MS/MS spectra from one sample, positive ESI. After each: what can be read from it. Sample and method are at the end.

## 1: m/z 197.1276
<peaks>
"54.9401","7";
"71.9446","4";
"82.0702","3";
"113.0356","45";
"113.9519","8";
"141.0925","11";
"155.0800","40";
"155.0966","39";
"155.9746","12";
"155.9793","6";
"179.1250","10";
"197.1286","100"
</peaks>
Tentative composition C10H17N2O2+. A better scan would help confirm this. Retention 147 s.

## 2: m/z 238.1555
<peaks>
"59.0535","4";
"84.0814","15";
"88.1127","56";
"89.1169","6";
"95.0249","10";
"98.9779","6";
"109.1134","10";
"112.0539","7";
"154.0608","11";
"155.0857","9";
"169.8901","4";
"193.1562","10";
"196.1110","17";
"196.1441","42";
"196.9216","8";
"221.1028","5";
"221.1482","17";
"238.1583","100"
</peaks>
Neutral losses: C5H7NO3 to 109.1134. By mass alone: 154.0608 C6H8N3O2+, 88.1127 C5H14N+, 84.0814 C5H10N+. Commonly read as 84.0814 (lysine or pipecolate immonium), though other structures fit. Candidate ion formulas, none certain: C12H20N3O2+ 0.14. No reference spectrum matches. Retention 157 s.

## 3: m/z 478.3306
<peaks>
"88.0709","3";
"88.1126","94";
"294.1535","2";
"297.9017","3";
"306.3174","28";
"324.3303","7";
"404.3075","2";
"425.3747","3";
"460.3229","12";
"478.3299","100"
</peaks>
Neutral losses: H2O to 460.3229. Candidate ion formulas, none certain: C31H44NO3+ 0.89. If right, neutral C31H43NO3, [M+H]+. If C31H44NO3+: fragment formulas: 460.3229 C31H42NO2+, 88.1126 C5H14N+. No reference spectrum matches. Retention 156 s.

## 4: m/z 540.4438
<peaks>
"71.0870","1";
"85.1023","1";
"88.1117","2";
"89.0641","3";
"102.1281","2";
"133.0892","2";
"285.2812","2" [C18H37O2+];
"327.1995","10";
"329.3013","1";
"341.2993","1";
"344.9320","1";
"425.3180","1";
"436.2682","2";
"455.1950","1";
"480.1944","1";
"480.2171","7";
"523.4200","26" [C28H59O8+ (NH3 lost)];
"540.4438","100" [C28H62NO8+ precursor]
</peaks>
C28H62NO8+; most likely C28H58O8 as [M+NH4]+. No structure assigned. A better scan would help confirm this. Retention 153 s.
Candidates for C28H58O8 [M+NH4]+, with the chance of each: CCCCCCCCCCCCCCOCCOCCOCCOCCOCCOCCOCCO 0.19; CCCCCCCCCCCCC(C)OCCOCCOCCOCCOCCOCCOCCO (in silico) 0.04; something else 0.77

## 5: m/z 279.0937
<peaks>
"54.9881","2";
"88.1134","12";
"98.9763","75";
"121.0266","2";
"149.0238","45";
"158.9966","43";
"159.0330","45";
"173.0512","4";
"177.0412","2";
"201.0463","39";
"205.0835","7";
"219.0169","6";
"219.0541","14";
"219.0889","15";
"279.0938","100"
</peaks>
Ion formula C18H16OP+; adduct and structure open. Some main peaks are unassigned, so the spectrum may be mixed. Retention 157 s.

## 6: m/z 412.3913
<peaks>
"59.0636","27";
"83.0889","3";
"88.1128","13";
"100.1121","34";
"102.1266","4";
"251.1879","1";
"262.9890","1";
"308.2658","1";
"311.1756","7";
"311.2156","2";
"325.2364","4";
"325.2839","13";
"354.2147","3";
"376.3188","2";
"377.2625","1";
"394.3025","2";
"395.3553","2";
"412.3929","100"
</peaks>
By mass alone: 100.1121 C6H14N+, 88.1128 C5H14N+. No formula scored well. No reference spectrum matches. Retention 152 s.

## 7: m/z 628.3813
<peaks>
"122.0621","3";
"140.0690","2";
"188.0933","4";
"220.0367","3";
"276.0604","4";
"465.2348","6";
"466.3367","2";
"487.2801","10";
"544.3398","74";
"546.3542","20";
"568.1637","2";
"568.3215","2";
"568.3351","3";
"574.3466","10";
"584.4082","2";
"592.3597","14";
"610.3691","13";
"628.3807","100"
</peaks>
Neutral losses: 2 H2O to 592.3597. Candidate ion formulas, none certain: C31H54N3O10+ 0.16. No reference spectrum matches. Retention 148 s.

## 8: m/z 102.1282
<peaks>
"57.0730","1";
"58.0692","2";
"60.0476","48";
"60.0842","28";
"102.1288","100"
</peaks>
Tentative composition C6H16N+. Retention 160 s.

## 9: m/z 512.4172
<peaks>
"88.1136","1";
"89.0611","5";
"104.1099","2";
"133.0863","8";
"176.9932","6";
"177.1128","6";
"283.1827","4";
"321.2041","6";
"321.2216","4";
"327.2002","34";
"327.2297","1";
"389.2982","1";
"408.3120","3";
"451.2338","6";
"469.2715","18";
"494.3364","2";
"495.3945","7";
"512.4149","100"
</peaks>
C26H58NO8+; most likely C26H54O8 as [M+NH4]+. No structure assigned. Retention 144 s.

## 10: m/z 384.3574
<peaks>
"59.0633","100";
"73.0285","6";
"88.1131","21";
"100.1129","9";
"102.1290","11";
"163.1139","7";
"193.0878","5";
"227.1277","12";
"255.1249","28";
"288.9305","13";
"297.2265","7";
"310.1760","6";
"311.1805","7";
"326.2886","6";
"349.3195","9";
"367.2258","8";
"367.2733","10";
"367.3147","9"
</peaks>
By mass alone: 102.1290 C6H16N+, 100.1129 C6H14N+, 88.1131 C5H14N+, 73.0285 C3H5O2+. No formula scored well. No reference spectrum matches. Retention 151 s.

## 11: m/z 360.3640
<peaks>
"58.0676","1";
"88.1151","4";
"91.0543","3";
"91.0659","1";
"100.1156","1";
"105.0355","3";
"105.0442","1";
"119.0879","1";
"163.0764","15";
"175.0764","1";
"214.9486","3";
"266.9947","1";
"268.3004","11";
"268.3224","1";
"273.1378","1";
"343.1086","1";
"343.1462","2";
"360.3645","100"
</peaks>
Ion formula C25H46N+; adduct and structure open. Retention 155 s.

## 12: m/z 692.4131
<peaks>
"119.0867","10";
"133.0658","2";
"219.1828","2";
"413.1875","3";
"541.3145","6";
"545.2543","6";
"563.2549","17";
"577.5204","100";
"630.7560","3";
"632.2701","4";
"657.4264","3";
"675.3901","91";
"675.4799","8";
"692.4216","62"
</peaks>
Neutral losses: NH3 to 675.3901. By mass alone: 119.0867 C9H11+. No formula scored well. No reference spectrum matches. Retention 159 s.

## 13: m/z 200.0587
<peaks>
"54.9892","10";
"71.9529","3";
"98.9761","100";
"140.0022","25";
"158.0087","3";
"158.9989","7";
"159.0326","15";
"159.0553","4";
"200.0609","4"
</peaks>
Likely calcium adduct ion: CaC7H14NO3+. Retention 155 s.

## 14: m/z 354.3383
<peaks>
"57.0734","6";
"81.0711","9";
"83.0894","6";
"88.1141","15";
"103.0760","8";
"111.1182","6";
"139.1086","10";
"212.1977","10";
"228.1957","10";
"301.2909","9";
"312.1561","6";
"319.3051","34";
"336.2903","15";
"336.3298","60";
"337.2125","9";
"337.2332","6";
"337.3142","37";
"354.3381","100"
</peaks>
Ion formula C22H44NO2+; adduct and structure open. A better scan would help confirm this. Retention 155 s.

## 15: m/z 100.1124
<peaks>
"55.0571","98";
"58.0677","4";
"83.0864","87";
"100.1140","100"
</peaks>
Neutral losses: NH3 to 83.0864. By mass alone: 83.0864 C6H11+. No formula scored well. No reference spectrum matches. Retention 160 s.

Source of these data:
Organism: Mus musculus
Health: control
Enos background: +/+
Material: sciatic nerve
Genotype: db/m
Title: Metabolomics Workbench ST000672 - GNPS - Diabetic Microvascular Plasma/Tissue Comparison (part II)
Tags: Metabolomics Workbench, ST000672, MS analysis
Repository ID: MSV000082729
